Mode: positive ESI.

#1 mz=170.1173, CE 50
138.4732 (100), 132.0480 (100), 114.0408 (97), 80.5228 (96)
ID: Composition C9H16NO2+; not identified further. A better scan would help confirm this. Some main peaks are unassigned, so the spectrum may be mixed. Eluted at 4.4 min.

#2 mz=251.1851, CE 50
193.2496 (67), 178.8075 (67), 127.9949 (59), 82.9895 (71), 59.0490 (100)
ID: Best ion formula, uncertain: C12H27O5+. A better scan would help confirm this. Some main peaks are unassigned, so the spectrum may be mixed. Eluted at 4.4 min.

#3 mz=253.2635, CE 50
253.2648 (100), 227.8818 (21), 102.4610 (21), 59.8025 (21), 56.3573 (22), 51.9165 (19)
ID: Best ion formula, uncertain: C16H33N2+. A better scan would help confirm this. Some main peaks are unassigned, so the spectrum may be mixed. Eluted at 4.4 min.

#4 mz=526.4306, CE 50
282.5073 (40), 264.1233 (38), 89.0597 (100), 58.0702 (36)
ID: Best ion formula, uncertain: C27H60NO8+. A better scan would help confirm this. Eluted at 4.4 min.

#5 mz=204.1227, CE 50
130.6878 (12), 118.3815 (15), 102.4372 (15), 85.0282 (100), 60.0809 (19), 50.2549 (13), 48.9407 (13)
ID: Composition C9H18NO4+; not identified further. Confidence 1.00. Eluted at 4.4 min.
Annotated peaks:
- m/z 60.0809 C3H10N+
- m/z 85.0282 C4H5O2+

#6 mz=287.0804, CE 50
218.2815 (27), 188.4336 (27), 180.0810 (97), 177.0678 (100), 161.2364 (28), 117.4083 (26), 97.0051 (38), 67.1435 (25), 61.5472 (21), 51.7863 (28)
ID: Best ion formula, uncertain: C9H21O6P2+. A better scan would help confirm this. Eluted at 4.4 min.

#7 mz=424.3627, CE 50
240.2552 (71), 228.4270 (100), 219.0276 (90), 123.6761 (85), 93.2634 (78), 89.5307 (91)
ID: Best ion formula, uncertain: C22H50NO6+. A better scan would help confirm this. Some main peaks are unassigned, so the spectrum may be mixed. Eluted at 4.4 min.

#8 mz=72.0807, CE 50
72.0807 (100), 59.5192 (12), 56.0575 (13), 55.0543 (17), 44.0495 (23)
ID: Ion C4H10N+, likely [M+H]+ of C4H9N; structure open. Confidence 0.85. Eluted at 4.4 min.
Annotated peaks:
- m/z 44.0495 C2H6N+
- m/z 55.0543 C4H7+
- m/z 72.0807 precursor
Candidates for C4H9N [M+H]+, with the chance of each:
- 0.35 Pyrrolidine, C1CCNC1
- 0.65 something else

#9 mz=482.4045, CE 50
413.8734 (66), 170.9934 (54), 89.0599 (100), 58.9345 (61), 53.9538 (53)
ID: Best ion formula, uncertain: C25H56NO7+. A better scan would help confirm this. Some main peaks are unassigned, so the spectrum may be mixed. Eluted at 4.4 min.

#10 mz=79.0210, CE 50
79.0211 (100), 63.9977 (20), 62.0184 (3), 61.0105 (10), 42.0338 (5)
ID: Likely Dimethyl sulfoxide, C[S+](C)[O-] (C2H6OS, [M+H]+). Confidence 0.89. Eluted at 4.4 min.
Annotated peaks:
- m/z 61.0105 C2H5S+
- m/z 79.0211 precursor
Candidates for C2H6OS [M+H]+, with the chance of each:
- 0.89 Dimethyl sulfoxide, C[S+](C)[O-]
- 0.11 something else

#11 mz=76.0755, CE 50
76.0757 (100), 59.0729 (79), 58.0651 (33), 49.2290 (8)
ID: Best structure, with high confidence: Trimethylamine N-oxide, C[N+](C)(C)[O-] (C3H9NO, [M+H]+). Likely class: Organonitrogen compounds. Confidence 0.90. The spectrum may be mixed. Eluted at 4.4 min.
Annotated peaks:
- m/z 58.0651 C3H8N+
- m/z 76.0757 precursor
Candidates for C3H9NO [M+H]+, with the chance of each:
- 0.90 Trimethylamine N-oxide, C[N+](C)(C)[O-]
- 0.10 something else

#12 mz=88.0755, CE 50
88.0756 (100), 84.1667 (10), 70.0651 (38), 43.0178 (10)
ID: Ion C4H10NO+, likely [M+H]+ of C4H9NO; structure open. Confidence 0.88. Eluted at 4.4 min.
Annotated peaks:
- m/z 43.0178 C2H3O+
- m/z 70.0651 C4H8N+
- m/z 88.0756 precursor
Candidates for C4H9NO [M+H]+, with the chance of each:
- 0.12 Dimethylacetamide, CC(=O)N(C)C
- 0.07 3-aminobutan-2-one, CC(=O)C(C)N
- 0.04 pyrrolidin-3-ol, OC1CCNC1
- 0.03 2-(1-Aziridinyl)ethanol, OCCN1CC1
- 0.74 something else

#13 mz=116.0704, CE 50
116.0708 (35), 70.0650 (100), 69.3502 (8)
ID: Likely Proline, O=C(O)C1CCCN1 (C5H9NO2, [M+H]+). Likely class: Carboxylic acids and derivatives. A better scan would help confirm this. Confidence 0.89. Eluted at 4.4 min.
Annotated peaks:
- m/z 70.0650 C4H8N+ pyrrolinium (proline/pyrrolidine immonium)
- m/z 116.0708 precursor
Candidates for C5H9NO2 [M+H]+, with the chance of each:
- 0.89 Proline, O=C(O)C1CCCN1
- 0.11 something else

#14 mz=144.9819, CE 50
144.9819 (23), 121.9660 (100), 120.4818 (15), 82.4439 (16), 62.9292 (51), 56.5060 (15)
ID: Likely inorganic or metal-containing ion. Confidence 0.80. Eluted at 4.4 min.

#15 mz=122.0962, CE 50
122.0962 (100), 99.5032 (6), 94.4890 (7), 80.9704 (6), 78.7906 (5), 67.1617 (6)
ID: Composition C8H12N+; not identified further. A better scan would help confirm this. Eluted at 4.4 min.

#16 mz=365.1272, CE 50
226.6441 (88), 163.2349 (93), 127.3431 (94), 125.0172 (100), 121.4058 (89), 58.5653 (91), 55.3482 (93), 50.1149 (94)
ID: Composition C16H21N4O4S+; not identified further. A better scan would help confirm this. Some main peaks are unassigned, so the spectrum may be mixed. Eluted at 4.4 min.

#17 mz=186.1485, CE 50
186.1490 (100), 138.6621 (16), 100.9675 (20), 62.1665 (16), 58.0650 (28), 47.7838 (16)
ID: Best ion formula, uncertain: C10H20NO2+. The spectrum may be mixed. Eluted at 4.4 min.

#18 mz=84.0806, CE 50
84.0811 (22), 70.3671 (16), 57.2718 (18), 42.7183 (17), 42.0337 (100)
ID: Composition C5H10N+; not identified further. A better scan would help confirm this. Confidence 0.98. Eluted at 4.4 min.
Annotated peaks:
- m/z 42.0337 C2H4N+
- m/z 84.0811 precursor

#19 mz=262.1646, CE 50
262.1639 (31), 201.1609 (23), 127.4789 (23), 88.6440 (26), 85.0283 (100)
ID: Best ion formula, uncertain: C12H24NO5+. A better scan would help confirm this. Confidence 0.89. Eluted at 4.4 min.
Annotated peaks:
- m/z 85.0283 C4H5O2+
- m/z 262.1639 precursor

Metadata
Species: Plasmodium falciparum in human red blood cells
Mass spectrometer: Thermo Orbitrap Exploris 240
This injection: strain: PfD7-GFP; time: 12 h; dose: 41 µM; health: infected; material: red blood cells; chromatography: HILIC; Atlantis Premier BEH Z-HILIC (100 x 2.1mm, 1.7um)
Project: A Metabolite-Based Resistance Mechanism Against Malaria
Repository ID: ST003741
